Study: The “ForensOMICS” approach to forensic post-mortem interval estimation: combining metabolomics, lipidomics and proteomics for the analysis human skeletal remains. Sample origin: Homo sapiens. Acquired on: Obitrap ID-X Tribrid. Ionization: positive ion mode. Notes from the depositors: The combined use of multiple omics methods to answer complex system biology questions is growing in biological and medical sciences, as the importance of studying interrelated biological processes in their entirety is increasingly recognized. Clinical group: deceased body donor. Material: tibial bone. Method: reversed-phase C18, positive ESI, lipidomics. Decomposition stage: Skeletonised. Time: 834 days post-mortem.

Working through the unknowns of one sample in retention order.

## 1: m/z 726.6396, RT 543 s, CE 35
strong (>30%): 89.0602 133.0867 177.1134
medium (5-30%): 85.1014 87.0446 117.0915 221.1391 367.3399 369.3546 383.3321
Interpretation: Low-mass fragments fit 117.0915 C6H13O2+, 89.0602 C4H9O2+, 85.1014 C6H13+. Possible markers: 89.0602 (polyethylene glycol unit). No confident formula. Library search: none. The spectrum may be mixed.

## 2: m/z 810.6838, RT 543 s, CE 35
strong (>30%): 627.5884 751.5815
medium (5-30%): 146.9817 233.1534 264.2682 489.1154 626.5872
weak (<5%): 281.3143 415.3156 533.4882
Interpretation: Tentative composition C48H92NO8+. This scan alone may not settle the call. The spectrum may be mixed.

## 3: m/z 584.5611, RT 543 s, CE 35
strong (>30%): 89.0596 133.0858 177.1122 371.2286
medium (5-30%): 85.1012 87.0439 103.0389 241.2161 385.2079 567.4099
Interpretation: Tentative composition C36H74NO4+. This scan alone may not settle the call. The spectrum may be mixed.
Assigned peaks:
  85.1012 C6H13+
  87.0439 C4H7O2+
  103.0389 C4H7O3+
  241.2161 C15H29O2+
